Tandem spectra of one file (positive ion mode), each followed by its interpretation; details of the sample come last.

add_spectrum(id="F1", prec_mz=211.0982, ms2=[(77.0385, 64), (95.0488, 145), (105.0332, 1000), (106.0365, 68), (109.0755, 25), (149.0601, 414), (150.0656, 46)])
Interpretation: Likely 2-(2-Hydroxyethoxy)ethyl benzoate, O=C(OCCOCCO)c1ccccc1 (C11H14O4, [M+H]+). Retention 1.7 min.
Chance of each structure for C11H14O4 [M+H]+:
2-(2-Hydroxyethoxy)ethyl benzoate, O=C(OCCOCCO)c1ccccc1 0.74
none of these 0.26

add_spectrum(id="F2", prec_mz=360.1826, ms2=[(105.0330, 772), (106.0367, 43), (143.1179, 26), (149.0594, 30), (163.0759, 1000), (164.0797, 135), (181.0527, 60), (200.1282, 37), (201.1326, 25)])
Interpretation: [M+NH4]+ of C20H22O5; best candidate, uncertain: Di(propylene glycol) dibenzoate, CC(COCC(C)OC(=O)c1ccccc1)OC(=O)c1ccccc1. Retention 1.8 min.
Chance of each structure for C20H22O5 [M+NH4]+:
Di(propylene glycol) dibenzoate, CC(COCC(C)OC(=O)c1ccccc1)OC(=O)c1ccccc1 0.63
2-(2-benzoyloxypropoxy)propyl benzoate, CC(COC(=O)c1ccccc1)OCC(C)OC(=O)c1ccccc1 0.14
2-(1-benzoyloxypropan-2-yloxy)propyl benzoate, CC(COC(=O)c1ccccc1)OC(C)COC(=O)c1ccccc1 0.06
3-(3-benzoyloxypropoxy)propyl benzoate, O=C(OCCCOCCCOC(=O)c1ccccc1)c1ccccc1 0.04
none of these 0.13

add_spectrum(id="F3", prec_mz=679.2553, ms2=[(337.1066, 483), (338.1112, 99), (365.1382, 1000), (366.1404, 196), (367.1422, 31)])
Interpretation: Candidate ion formulas, none certain: C40H39O10+ 0.14. Retention 1.9 min.

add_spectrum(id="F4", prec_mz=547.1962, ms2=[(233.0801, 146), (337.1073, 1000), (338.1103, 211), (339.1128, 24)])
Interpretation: Candidate ion formulas, none certain: C26H31N2O11+ 0.08. Retention 1.9 min.

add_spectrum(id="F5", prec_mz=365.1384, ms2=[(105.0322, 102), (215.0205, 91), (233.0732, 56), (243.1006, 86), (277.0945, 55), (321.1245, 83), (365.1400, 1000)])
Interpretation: Best ion formula, uncertain: C20H22NaO5+. This scan alone may not settle the call. Retention 2.0 min.

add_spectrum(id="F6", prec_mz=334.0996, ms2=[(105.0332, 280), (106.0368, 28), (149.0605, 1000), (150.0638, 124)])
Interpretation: No confident match or formula. Retention 2.1 min.

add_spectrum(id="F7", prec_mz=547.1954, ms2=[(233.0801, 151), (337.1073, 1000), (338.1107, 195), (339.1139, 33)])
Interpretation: Candidate ion formulas, none certain: C26H31N2O11+ 0.09. Retention 2.2 min.

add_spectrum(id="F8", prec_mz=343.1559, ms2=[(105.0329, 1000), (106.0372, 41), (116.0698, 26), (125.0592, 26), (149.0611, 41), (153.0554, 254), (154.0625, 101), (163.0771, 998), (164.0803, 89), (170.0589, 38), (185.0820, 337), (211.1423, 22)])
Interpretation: [M+H]+ of C20H22O5; best candidate, uncertain: Di(propylene glycol) dibenzoate, CC(COCC(C)OC(=O)c1ccccc1)OC(=O)c1ccccc1. Class: Benzene and substituted derivatives. Retention 2.2 min.
Chance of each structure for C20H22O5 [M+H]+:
Di(propylene glycol) dibenzoate, CC(COCC(C)OC(=O)c1ccccc1)OC(=O)c1ccccc1 0.58
2-(2-benzoyloxypropoxy)propyl benzoate, CC(COC(=O)c1ccccc1)OCC(C)OC(=O)c1ccccc1 0.11
3-(3-benzoyloxypropoxy)propyl benzoate, O=C(OCCCOCCCOC(=O)c1ccccc1)c1ccccc1 0.10
2-(1-benzoyloxypropan-2-yloxy)propyl benzoate, CC(COC(=O)c1ccccc1)OC(C)COC(=O)c1ccccc1 0.09
none of these 0.12

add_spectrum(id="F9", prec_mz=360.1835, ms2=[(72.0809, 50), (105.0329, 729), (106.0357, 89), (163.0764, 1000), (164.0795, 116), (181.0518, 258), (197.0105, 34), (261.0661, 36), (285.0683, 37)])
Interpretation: [M+NH4]+ of C20H22O5; best candidate, uncertain: Di(propylene glycol) dibenzoate, CC(COCC(C)OC(=O)c1ccccc1)OC(=O)c1ccccc1. Retention 2.3 min.
Chance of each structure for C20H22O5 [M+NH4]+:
Di(propylene glycol) dibenzoate, CC(COCC(C)OC(=O)c1ccccc1)OC(=O)c1ccccc1 0.62
2-(2-benzoyloxypropoxy)propyl benzoate, CC(COC(=O)c1ccccc1)OCC(C)OC(=O)c1ccccc1 0.14
2-(1-benzoyloxypropan-2-yloxy)propyl benzoate, CC(COC(=O)c1ccccc1)OC(C)COC(=O)c1ccccc1 0.06
3-(3-benzoyloxypropoxy)propyl benzoate, O=C(OCCCOCCCOC(=O)c1ccccc1)c1ccccc1 0.04
none of these 0.14

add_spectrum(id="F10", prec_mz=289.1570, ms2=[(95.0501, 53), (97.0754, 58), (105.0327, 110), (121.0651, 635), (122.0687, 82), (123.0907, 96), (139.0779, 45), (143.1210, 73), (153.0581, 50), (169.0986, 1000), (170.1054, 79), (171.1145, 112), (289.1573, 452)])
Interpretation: Candidate ion formulas, none certain: C16H21N2O3+ 0.74. The first would be C16H20N2O3 as [M+H]+. Retention 2.4 min.

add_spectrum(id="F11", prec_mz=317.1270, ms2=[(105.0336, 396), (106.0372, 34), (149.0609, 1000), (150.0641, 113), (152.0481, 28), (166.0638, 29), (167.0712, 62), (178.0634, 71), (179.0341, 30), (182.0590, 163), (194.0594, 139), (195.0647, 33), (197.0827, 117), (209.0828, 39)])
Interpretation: Likely formula C14H20O8 ([M+H]+, ion C14H21O8+). This scan alone may not settle the call. Retention 2.5 min.

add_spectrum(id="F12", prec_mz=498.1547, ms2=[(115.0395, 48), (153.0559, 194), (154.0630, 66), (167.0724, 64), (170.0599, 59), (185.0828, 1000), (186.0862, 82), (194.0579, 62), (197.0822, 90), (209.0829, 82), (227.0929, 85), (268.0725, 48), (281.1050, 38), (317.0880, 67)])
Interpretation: Best ion formula, uncertain: C19H29N3NaO9S+. Another ion of the same compound would help confirm this. Retention 2.5 min.

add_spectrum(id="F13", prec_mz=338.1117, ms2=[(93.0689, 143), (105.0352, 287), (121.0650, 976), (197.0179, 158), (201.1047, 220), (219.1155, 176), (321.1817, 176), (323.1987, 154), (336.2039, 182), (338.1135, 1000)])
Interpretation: Unknown. Retention 2.6 min.

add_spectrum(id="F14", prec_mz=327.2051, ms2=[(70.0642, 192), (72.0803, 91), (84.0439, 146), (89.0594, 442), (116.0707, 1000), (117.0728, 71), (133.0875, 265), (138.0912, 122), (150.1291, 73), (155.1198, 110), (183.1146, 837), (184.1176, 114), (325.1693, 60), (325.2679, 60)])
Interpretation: Likely formula C15H26N4O4 ([M+H]+, ion C15H27N4O4+). This scan alone may not settle the call. Retention 2.6 min.
Chance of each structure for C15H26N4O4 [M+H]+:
CC=C(N)C(=O)N1CCCC1C(=O)NC(CCCCN)C(=O)O (in silico) 0.11
none of these 0.89

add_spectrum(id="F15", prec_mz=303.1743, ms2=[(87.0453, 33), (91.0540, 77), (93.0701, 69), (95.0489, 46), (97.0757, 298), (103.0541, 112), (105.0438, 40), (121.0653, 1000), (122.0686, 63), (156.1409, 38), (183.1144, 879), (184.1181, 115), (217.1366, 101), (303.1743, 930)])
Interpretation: Likely formula C17H22N2O3 ([M+H]+, ion C17H23N2O3+). Retention 2.7 min.

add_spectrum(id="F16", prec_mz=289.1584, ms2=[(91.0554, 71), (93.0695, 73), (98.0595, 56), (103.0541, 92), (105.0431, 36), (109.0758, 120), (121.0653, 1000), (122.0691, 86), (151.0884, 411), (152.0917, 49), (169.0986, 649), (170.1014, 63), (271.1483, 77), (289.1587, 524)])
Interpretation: Candidate ion formulas, none certain: C13H25N2O3S+ 0.51; C16H21N2O3+ 0.23. The first would be C13H24N2O3S as [M+H]+. By mass alone: 91.0554 C7H7+. Retention 2.7 min.

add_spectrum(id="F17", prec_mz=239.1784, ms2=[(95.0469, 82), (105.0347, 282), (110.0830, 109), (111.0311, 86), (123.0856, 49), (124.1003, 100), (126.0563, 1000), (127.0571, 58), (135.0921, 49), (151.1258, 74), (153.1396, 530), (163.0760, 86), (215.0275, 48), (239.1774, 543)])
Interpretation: Candidate ion formulas, none certain: C13H23N2O2+ 0.12. By mass alone: 153.1396 C9H17N2+. Retention 2.8 min.

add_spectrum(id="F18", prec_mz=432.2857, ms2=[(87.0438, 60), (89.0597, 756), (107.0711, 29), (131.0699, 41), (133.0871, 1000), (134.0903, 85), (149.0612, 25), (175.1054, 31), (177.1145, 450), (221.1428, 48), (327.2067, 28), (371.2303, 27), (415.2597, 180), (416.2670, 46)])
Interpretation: Likely Nonaethylene glycol, OCCOCCOCCOCCOCCOCCOCCOCCOCCO (C18H38O10, [M+NH4]+). Retention 3.0 min.
Chance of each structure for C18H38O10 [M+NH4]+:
Nonaethylene glycol, OCCOCCOCCOCCOCCOCCOCCOCCOCCO 0.86
none of these 0.14

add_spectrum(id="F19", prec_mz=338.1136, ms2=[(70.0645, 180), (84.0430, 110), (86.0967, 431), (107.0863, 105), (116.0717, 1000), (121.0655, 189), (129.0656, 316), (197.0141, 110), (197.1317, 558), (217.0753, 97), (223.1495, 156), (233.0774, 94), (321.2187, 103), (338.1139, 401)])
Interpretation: By mass alone: 116.0717 C5H10NO2+, 86.0967 C5H12N+, 70.0645 C4H8N+. Retention 3.1 min.

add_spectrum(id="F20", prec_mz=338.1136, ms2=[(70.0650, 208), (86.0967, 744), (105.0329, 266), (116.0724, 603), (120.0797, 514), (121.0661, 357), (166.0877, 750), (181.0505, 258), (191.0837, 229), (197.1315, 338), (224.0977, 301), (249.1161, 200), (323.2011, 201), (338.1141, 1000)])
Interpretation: Candidate ion formulas, none certain: C11H21N3O7P+ 0.11. By mass alone: 116.0724 C5H10NO2+, 86.0967 C5H12N+, 70.0650 C4H8N+. Retention 3.1 min.

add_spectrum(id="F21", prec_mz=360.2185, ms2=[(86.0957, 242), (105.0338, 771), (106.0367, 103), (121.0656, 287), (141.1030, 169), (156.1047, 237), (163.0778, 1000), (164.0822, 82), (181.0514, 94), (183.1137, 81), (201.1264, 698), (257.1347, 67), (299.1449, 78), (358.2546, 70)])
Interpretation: Likely formula C16H29N3O6 ([M+H]+, ion C16H30N3O6+). This scan alone may not settle the call. Retention 3.2 min.
Chance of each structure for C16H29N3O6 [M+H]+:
Asp-Ile-Ile, CCC(C)C(NC(=O)C(NC(=O)C(N)CC(=O)O)C(C)CC)C(=O)O 0.08
Asp-Leu-Ile, CCC(C)C(NC(=O)C(CC(C)C)NC(=O)C(N)CC(=O)O)C(=O)O 0.05
Asp-Leu-Leu, CC(C)CC(NC(=O)C(CC(C)C)NC(=O)C(N)CC(=O)O)C(=O)O 0.05
Asp-Ile-Leu, CCC(C)C(NC(=O)C(N)CC(=O)O)C(=O)NC(CC(C)C)C(=O)O 0.05
none of these 0.77

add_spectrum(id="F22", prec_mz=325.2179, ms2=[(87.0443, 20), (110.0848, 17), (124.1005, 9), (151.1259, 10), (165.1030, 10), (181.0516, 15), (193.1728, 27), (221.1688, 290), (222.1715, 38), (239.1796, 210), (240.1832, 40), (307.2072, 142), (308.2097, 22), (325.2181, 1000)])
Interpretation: Neutral losses: H2O to 307.2072. By mass alone: 87.0443 C4H7O2+. Retention 3.3 min.

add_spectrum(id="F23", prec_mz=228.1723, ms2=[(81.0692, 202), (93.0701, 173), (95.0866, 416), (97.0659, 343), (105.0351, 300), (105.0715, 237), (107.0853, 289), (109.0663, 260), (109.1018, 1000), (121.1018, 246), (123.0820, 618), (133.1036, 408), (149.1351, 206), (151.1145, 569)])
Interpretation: By mass alone: 109.1018 C8H13+, 109.0663 C7H9O+, 95.0866 C7H11+. Retention 3.4 min.

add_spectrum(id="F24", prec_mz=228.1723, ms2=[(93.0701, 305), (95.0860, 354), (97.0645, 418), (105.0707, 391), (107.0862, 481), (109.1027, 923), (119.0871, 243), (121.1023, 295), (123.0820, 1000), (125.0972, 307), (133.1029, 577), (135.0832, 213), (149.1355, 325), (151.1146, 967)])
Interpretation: By mass alone: 123.0820 C8H11O+, 109.1027 C8H13+, 107.0862 C8H11+. Retention 3.4 min.

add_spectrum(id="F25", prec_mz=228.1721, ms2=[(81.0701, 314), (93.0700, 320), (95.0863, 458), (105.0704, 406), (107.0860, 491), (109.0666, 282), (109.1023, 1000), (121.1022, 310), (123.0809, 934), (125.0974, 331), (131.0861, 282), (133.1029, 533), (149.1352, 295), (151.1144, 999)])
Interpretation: By mass alone: 109.1023 C8H13+, 105.0704 C8H9+, 95.0863 C7H11+. Retention 3.4 min.

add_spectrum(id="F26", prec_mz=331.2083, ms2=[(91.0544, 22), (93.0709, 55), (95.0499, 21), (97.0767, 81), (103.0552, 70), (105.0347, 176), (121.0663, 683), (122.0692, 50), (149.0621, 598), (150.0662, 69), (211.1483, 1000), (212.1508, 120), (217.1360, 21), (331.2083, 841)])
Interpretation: By mass alone: 103.0552 C8H7+, 97.0767 C5H9N2+, 93.0709 C7H9+. Retention 3.5 min.

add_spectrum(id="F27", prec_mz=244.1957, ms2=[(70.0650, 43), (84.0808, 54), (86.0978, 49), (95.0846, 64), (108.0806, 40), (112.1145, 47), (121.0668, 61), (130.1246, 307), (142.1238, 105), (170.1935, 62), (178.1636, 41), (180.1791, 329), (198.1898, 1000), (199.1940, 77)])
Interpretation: Neutral losses: CH2O2 to 198.1898, CH2O2 + H2O to 180.1791. Retention 3.5 min.

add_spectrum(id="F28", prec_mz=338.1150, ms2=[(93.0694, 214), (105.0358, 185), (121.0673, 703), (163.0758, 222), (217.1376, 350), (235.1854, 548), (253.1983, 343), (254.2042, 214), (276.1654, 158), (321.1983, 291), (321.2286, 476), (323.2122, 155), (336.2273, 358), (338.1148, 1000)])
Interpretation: Unknown. Retention 3.6 min.

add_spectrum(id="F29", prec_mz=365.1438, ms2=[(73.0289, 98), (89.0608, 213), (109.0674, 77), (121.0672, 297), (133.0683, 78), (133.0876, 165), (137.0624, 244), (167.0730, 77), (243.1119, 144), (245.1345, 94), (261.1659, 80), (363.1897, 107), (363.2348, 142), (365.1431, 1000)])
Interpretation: Candidate ion formulas, none certain: C19H25O5S+ 0.17. By mass alone: 89.0608 C4H9O2+, 73.0289 C3H5O2+. Retention 3.6 min.

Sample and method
Species: Homo sapiens
Instrument: maXis
Preparation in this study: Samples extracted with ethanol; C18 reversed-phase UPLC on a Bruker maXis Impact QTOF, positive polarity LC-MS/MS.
Clinical group: healthy late preterm infant
Method: C18 RP-UPLC maXis Impact positive mode
Material: feces
Keywords: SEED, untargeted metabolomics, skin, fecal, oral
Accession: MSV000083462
